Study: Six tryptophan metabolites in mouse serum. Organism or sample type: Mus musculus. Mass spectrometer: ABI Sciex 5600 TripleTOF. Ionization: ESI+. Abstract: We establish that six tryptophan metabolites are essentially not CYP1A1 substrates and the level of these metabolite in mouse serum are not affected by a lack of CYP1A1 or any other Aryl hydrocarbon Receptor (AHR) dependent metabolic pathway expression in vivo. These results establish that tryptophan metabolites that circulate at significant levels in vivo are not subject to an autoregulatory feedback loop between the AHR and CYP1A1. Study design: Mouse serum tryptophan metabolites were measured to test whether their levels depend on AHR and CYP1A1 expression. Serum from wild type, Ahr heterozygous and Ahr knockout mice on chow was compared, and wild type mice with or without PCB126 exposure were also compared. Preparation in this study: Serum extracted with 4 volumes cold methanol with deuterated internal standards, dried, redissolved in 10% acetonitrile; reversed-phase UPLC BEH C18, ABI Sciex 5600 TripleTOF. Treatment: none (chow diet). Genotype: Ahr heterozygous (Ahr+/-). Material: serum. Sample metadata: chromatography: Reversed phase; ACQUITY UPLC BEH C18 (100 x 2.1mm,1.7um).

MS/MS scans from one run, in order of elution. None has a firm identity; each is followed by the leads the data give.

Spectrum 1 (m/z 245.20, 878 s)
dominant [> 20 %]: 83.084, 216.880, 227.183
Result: Reads as inorganic or metal-containing ion. A better scan would help confirm this. Estimated probability 0.78.

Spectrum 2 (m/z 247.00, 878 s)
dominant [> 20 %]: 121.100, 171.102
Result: Reads as inorganic or metal-containing ion. A better scan would help confirm this. Estimated probability 0.78.

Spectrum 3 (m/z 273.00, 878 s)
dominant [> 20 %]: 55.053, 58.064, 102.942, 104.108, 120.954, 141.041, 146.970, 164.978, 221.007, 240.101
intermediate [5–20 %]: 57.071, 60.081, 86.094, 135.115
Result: Reads as inorganic or metal-containing ion. A better scan would help confirm this. Estimated probability 0.78.
